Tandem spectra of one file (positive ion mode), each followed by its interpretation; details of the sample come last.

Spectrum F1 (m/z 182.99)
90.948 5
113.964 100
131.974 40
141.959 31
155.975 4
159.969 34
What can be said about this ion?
Likely inorganic or metal-containing ion. RT = 123 s

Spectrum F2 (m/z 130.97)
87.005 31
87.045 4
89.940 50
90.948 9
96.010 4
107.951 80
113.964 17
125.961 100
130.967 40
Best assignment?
Likely inorganic or metal-containing ion. RT = 123 s

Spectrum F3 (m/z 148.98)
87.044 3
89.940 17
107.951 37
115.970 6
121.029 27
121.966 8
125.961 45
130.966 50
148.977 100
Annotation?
Likely inorganic or metal-containing ion. RT = 124 s

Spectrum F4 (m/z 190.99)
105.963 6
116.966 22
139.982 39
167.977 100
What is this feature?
Likely inorganic or metal-containing ion. RT = 124 s

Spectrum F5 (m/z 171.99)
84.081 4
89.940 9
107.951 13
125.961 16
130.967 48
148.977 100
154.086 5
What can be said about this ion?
Likely inorganic or metal-containing ion. RT = 125 s

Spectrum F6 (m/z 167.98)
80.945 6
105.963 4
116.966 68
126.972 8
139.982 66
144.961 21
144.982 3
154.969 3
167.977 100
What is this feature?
Likely inorganic or metal-containing ion. RT = 125 s

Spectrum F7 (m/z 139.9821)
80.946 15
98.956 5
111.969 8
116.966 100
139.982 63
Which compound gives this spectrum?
Likely inorganic or metal-containing ion. RT = 126 s

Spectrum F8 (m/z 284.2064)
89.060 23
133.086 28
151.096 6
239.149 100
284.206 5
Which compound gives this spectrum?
No confident match or formula. RT = 126 s

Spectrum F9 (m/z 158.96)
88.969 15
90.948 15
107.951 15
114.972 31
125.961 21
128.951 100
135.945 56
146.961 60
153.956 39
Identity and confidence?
Likely inorganic or metal-containing ion. RT = 126 s

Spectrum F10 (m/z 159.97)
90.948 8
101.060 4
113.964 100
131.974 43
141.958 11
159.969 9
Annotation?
Likely inorganic or metal-containing ion. RT = 126 s

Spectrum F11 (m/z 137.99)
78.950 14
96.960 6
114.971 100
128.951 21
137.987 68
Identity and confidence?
Likely inorganic or metal-containing ion. RT = 127 s

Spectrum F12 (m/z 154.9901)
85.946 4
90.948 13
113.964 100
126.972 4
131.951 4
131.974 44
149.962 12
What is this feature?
Likely inorganic or metal-containing ion. RT = 127 s

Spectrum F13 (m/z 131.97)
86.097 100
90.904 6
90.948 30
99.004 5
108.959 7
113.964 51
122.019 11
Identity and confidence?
Likely inorganic or metal-containing ion. RT = 128 s

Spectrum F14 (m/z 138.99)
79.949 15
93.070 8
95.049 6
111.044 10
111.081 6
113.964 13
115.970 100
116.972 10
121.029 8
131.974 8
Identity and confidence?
No annotation. RT = 128 s

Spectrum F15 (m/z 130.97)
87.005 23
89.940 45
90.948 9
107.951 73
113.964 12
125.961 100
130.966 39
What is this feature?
Likely inorganic or metal-containing ion. RT = 129 s

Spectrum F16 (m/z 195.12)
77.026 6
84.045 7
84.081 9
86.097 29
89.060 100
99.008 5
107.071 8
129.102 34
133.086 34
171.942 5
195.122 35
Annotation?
Best ion formula, uncertain: C11H16NO2+. What was isolated is the M+1 isotope of that ion. RT = 129 s

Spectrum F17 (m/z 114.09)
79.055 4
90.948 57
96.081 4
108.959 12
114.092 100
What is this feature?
Low-mass fragments fit 96.081 C6H10N+. RT = 130 s

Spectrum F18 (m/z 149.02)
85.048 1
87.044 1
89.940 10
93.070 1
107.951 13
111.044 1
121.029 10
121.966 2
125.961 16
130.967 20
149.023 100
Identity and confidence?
Likely inorganic or metal-containing ion. RT = 130 s

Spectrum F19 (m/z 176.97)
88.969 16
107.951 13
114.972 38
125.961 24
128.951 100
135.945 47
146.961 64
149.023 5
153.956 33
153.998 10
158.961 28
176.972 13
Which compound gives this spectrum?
Likely inorganic or metal-containing ion. RT = 130 s

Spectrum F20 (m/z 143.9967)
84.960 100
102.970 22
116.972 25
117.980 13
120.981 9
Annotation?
Likely inorganic or metal-containing ion. RT = 131 s

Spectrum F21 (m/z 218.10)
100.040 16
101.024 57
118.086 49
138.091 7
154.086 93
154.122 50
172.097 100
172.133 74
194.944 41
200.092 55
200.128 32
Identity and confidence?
Low-mass fragments fit 118.086 C5H12NO2+. RT = 131 s

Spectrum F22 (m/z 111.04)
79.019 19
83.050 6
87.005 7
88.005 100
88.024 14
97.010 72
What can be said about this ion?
Unknown. RT = 131 s

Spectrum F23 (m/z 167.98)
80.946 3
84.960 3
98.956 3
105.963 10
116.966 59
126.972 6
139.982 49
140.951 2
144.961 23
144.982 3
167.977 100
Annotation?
Likely inorganic or metal-containing ion. RT = 131 s

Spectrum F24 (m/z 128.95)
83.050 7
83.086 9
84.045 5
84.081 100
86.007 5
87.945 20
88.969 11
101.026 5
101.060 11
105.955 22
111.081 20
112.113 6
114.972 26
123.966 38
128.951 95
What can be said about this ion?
Likely inorganic or metal-containing ion. A better scan would help confirm this. RT = 132 s

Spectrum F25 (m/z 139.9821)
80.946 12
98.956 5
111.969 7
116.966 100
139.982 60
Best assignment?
Likely inorganic or metal-containing ion. RT = 132 s

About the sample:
Organism: Homo sapiens
Instrument: Q Exactive
Material: feces
Method: Q Exactive
Study: AMG SeedGrant
Keywords: fecal, American gut, uk gut
